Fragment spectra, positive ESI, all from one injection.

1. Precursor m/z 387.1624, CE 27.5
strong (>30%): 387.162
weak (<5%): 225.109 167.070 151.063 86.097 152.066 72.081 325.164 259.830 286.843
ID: Losses from the precursor: C6H10O5 to 225.109. Small ions: 86.097 C5H12N+, 72.081 C4H10N+. Often a marker: 86.097 (leucine or isoleucine immonium); isomers are possible.

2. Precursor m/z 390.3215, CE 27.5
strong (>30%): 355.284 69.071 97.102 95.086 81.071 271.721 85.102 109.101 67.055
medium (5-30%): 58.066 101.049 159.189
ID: Ion formula probably C21H44NO5+. (p = 0.85).
Peaks: 355.284 C21H39O4+ loss of H2O + NH3; 109.101 C8H13+; 97.102 C7H13+; 95.086 C7H11+; 85.102 C6H13+; 81.071 C6H9+; 69.071 C5H9+; 67.055 C5H7+; 58.066 C3H8N+

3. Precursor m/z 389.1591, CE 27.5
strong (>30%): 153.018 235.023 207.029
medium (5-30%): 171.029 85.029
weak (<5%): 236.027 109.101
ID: Ion formula probably C21H25O7+. (p = 0.84).
Peaks: 235.023 C11H7O6+; 207.029 C10H7O5+; 171.029 C7H7O5+; 153.018 C7H5O4+; 109.101 C8H13+; 85.029 C4H5O2+

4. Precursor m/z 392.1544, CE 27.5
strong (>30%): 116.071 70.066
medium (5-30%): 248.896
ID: Small ions: 116.071 C5H10NO2+, 70.066 C4H8N+. Often a marker: 70.066 (proline immonium); isomers are possible. Ranked ion formulas (unconfirmed): C16H26NO10+ 0.60.

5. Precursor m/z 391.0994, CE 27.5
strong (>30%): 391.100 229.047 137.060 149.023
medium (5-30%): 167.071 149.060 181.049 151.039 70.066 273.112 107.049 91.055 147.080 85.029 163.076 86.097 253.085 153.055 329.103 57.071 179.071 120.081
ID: Losses from the precursor: C6H10O5 to 229.047. Small ions: 120.081 C8H10N+, 107.049 C7H7O+, 91.055 C7H7+, 86.097 C5H12N+, 85.029 C4H5O2+, 70.066 C4H8N+, 57.071 C4H9+. Ranked ion formulas (unconfirmed): C15H23N2O6S2+ 0.20.

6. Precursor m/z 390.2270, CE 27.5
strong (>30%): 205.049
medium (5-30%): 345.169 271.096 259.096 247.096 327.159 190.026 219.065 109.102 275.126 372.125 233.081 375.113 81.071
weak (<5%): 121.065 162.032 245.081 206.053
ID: Ion formula probably C22H32NO5+. (p = 0.82).
Peaks: 345.169 C20H25O5+ loss of C2H7N; 327.159 C20H23O4+ loss of C2H9NO; 259.096 C15H15O4+; 247.096 C14H15O4+; 245.081 C14H13O4+; 233.081 C13H13O4+; 219.065 C12H11O4+; 205.049 C11H9O4+; 190.026 C10H6O4+•; 121.065 C8H9O+; 109.102 C8H13+; 81.071 C6H9+

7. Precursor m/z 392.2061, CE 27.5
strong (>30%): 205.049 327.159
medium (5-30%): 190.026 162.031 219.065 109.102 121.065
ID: Ion formula probably C21H30NO6+. (p = 0.87).
Peaks: 327.159 C20H23O4+ loss of CH7NO2; 219.065 C12H11O4+; 205.049 C11H9O4+; 190.026 C10H6O4+•; 121.065 C8H9O+; 109.102 C8H13+

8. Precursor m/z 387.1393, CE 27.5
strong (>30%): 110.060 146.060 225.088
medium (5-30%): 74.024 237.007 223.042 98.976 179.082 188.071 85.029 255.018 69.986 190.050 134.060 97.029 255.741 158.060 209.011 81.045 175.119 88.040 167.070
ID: [M+H]+ of C16H22N2O9; a weak lead is 3-Hydroxykynurenine glucoside, Nc1c(OC2OC(CO)C(O)C(O)C2O)cccc1C(=O)CC(N)C(=O)O or something close to it. (p = 0.56).
Possible structures for C16H22N2O9 [M+H]+ (probability): 0.56 3-Hydroxykynurenine glucoside, Nc1c(OC2OC(CO)C(O)C(O)C2O)cccc1C(=O)CC(N)C(=O)O; 0.04 Nc1c(O)cccc1C(=O)CC(N)C(=O)OC1OC(CO)C(O)C(O)C1O; 0.40 other
Peaks: 225.088 C10H13N2O4+; 190.050 C10H8NO3+; 188.071 C11H10NO2+; 179.082 C9H11N2O2+; 167.070 C9H11O3+; 158.060 C10H8NO+; 146.060 C9H8NO+; 134.060 C8H8NO+; 110.060 C6H8NO+; 97.029 C5H5O2+; 88.040 C3H6NO2+; 85.029 C4H5O2+; 81.045 C4H5N2+; 74.024 C2H4NO2+

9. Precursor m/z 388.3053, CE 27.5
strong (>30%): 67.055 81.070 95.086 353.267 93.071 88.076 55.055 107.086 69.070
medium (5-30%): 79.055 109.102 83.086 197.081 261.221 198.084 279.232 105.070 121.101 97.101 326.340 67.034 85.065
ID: Ranked ion formulas (unconfirmed): C21H42NO5+ 0.86. Assuming C21H42NO5+: main product ions: 353.267 C21H37O4+, 279.232 C18H31O2+, 261.221 C18H29O+, 197.081 C10H13O4+, 121.101 C9H13+, 109.102 C8H13+, 107.086 C8H11+, 105.070 C8H9+, 97.101 C7H13+, 95.086 C7H11+, 93.071 C7H9+, 88.076 C4H10NO+, 85.065 C5H9O+, 83.086 C6H11+, 81.070 C6H9+, 79.055 C6H7+, 69.070 C5H9+, 67.055 C5H7+, 55.055 C4H7+.

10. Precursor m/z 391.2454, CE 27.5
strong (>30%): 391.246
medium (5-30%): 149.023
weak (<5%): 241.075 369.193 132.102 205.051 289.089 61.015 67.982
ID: Ion formula probably C21H36NaO5+.

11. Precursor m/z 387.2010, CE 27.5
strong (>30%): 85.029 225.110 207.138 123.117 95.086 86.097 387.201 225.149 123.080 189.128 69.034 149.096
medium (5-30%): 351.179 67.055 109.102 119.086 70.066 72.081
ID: Losses from the precursor: 2 H2O to 351.179, C6H10O5 to 225.149, C6H12O6 to 207.138. Small ions: 149.096 C10H13O+, 123.117 C9H15+, 119.086 C9H11+, 109.102 C8H13+, 95.086 C7H11+, 86.097 C5H12N+, 85.029 C4H5O2+, 72.081 C4H10N+, 70.066 C4H8N+, 69.034 C4H5O+, 67.055 C5H7+. Often a marker: 86.097 (leucine or isoleucine immonium), 70.066 (proline immonium); isomers are possible.

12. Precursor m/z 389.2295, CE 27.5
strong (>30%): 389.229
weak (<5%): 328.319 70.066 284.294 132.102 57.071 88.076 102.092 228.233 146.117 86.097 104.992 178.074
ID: Small ions: 132.102 C6H14NO2+, 102.092 C5H12NO+, 88.076 C4H10NO+, 86.097 C5H12N+, 70.066 C4H8N+, 57.071 C4H9+. Often a marker: 86.097 (leucine or isoleucine immonium), 70.066 (proline immonium); isomers are possible.

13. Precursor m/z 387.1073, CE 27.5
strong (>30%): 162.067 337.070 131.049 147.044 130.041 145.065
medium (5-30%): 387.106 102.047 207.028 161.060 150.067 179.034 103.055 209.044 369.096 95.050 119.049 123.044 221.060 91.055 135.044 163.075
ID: [M+H]+ of C20H18O8; a weak lead is Cleomiscosin B, COc1cc(C2Oc3c(c(OC)cc4ccc(=O)oc34)OC2CO)ccc1O or something close to it. Class: Coumarinolignans. (p = 0.53).
Possible structures for C20H18O8 [M+H]+ (probability): 0.39 Cleomiscosin B, COc1cc(C2Oc3c(c(OC)cc4ccc(=O)oc34)OC2CO)ccc1O; 0.35 Cleomiscosin A, COc1cc(C2Oc3c(OC)cc4ccc(=O)oc4c3OC2CO)ccc1O; 0.26 other
Peaks: 387.106 C20H19O8+ precursor; 369.096 C20H17O7+ loss of H2O; 337.070 C19H13O6+ loss of CH6O2; 221.060 C15H9O2+; 209.044 C10H9O5+; 207.028 C10H7O5+; 179.034 C9H7O4+; 163.075 C10H11O2+; 162.067 C10H10O2+•; 161.060 C10H9O2+; 150.067 C9H10O2+•; 147.044 C9H7O2+; 145.065 C10H9O+; 135.044 C8H7O2+; 131.049 C9H7O+; 130.041 C9H6O+•; 123.044 C7H7O2+; 119.049 C8H7O+; 103.055 C8H7+; 102.047 C8H6+•; 95.050 C6H7O+; 91.055 C7H7+

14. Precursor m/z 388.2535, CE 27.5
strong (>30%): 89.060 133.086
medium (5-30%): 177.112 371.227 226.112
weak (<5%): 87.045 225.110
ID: [M+NH4]+ of C16H34O9, probably Octaethylene glycol, OCCOCCOCCOCCOCCOCCOCCOCCO. Class: Organooxygen compounds. (p = 0.89).
Possible structures for C16H34O9 [M+NH4]+ (probability): 0.89 Octaethylene glycol, OCCOCCOCCOCCOCCOCCOCCOCCO; 0.11 other
Peaks: 371.227 C16H35O9+ loss of NH3; 177.112 C8H17O4+; 133.086 C6H13O3+; 89.060 C4H9O2+; 87.045 C4H7O2+

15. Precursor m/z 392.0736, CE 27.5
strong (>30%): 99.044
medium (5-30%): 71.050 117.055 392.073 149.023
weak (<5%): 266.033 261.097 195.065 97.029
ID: Small ions: 117.055 C5H9O3+, 99.044 C5H7O2+, 71.050 C4H7O+.

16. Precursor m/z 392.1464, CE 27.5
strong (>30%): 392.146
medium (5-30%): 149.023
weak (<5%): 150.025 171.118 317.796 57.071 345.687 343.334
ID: Ion formula probably C21H23NNaO5+.

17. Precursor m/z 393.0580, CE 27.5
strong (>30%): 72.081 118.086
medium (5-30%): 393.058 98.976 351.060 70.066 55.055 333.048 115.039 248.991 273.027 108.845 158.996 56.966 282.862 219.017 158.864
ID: Small ions: 118.086 C5H12NO2+, 115.039 C5H7O3+, 72.081 C4H10N+, 70.066 C4H8N+, 55.055 C4H7+.

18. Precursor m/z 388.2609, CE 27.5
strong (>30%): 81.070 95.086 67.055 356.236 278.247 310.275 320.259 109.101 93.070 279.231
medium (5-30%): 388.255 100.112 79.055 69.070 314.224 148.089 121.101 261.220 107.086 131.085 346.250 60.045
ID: Losses from the precursor: CH4O to 356.236, C2H2O to 346.250. Small ions: 131.085 C10H11+, 121.101 C9H13+, 109.101 C8H13+, 107.086 C8H11+, 100.112 C6H14N+, 95.086 C7H11+, 93.070 C7H9+, 81.070 C6H9+, 79.055 C6H7+, 69.070 C5H9+, 67.055 C5H7+, 60.045 C2H6NO+. Ranked ion formulas (unconfirmed): C20H39NO4P+ 0.28.

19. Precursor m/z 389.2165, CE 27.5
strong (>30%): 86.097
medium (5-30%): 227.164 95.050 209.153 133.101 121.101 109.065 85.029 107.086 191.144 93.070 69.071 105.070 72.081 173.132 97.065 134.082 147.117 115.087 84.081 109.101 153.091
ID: Losses from the precursor: C6H10O5 to 227.164, C6H12O6 to 209.153. Small ions: 173.132 C13H17+, 147.117 C11H15+, 134.082 C5H12NO3+, 133.101 C10H13+, 121.101 C9H13+, 115.087 C5H11N2O+, 109.101 C8H13+, 109.065 C7H9O+, 107.086 C8H11+, 105.070 C8H9+, 97.065 C6H9O+, 95.050 C6H7O+, 93.070 C7H9+, 86.097 C5H12N+, 85.029 C4H5O2+, 84.081 C5H10N+, 72.081 C4H10N+, 69.071 C5H9+. Often a marker: 86.097 (leucine or isoleucine immonium); isomers are possible.

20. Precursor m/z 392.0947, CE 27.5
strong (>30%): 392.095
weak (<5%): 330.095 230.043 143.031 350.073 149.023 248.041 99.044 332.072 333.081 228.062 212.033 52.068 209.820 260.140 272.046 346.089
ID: Losses from the precursor: CH2O2 to 346.089, C6H10O5 to 230.043, C6H12O6 to 212.033. Small ions: 99.044 C5H7O2+.

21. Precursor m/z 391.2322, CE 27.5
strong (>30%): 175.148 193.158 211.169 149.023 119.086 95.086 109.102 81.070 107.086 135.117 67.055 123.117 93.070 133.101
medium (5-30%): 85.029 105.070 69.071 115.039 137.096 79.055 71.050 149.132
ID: Losses from the precursor: C6H12O6 to 211.169. Small ions: 149.132 C11H17+, 137.096 C9H13O+, 135.117 C10H15+, 133.101 C10H13+, 123.117 C9H15+, 119.086 C9H11+, 115.039 C5H7O3+, 109.102 C8H13+, 107.086 C8H11+, 105.070 C8H9+, 95.086 C7H11+, 93.070 C7H9+, 85.029 C4H5O2+, 81.070 C6H9+, 79.055 C6H7+, 71.050 C4H7O+, 69.071 C5H9+, 67.055 C5H7+.

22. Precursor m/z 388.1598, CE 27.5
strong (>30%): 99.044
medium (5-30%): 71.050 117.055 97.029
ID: [M+NH4]+ of C17H22O9; a weak lead is C=C(CCO)C(=O)OCC1OC(Oc2ccc(O)cc2)C(O)C(O)C1O or something close to it. Class: Saccharolipids. (p = 0.68).
Possible structures for C17H22O9 [M+NH4]+ (probability): 0.68 C=C(CCO)C(=O)OCC1OC(Oc2ccc(O)cc2)C(O)C(O)C1O; 0.04 CC=C(CO)C(=O)OCC1OC(Oc2ccc(O)cc2)C(O)C(O)C1O; 0.28 other
Peaks: 117.055 C5H9O3+; 99.044 C5H7O2+; 97.029 C5H5O2+; 71.050 C4H7O+

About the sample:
Source given for the study: Clematis chinensis
Instrument: Q Exactive
Study: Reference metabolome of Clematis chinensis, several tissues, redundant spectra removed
